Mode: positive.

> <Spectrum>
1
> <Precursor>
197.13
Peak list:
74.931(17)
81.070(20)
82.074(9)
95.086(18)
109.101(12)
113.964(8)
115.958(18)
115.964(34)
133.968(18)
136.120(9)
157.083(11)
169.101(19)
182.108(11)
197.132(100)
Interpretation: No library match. No confident formula. Low-mass fragments fit 109.101 C8H13+, 95.086 C7H11+. Eluted at 2813 s.

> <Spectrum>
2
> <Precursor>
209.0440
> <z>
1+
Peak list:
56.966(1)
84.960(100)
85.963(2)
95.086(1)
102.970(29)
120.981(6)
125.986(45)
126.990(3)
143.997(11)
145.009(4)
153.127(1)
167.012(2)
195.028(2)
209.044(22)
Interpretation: Reads as inorganic or metal-containing ion. Estimated probability 0.80. Eluted at 2813 s.

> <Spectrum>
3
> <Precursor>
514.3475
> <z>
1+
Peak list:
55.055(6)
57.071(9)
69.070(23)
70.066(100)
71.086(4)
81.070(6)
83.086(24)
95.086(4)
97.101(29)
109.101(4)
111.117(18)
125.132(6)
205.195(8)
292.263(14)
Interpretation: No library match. No confident formula. Low-mass fragments fit 125.132 C9H17+, 111.117 C8H15+, 97.101 C7H13+. Eluted at 2813 s.

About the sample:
Sample origin: Aspergillus wentii
MS platform: Q Exactive
Study design: Fungal artificial chromosome mass spectrometry (FAC-MS) study in which Aspergillus species extracts are used to detect metabolites from heterologously expressed biosynthetic gene clusters. Runs cover A. aculeatus, A. terreus and A. wentii, four each.
Dataset: FAC-MS A terreus
MassIVE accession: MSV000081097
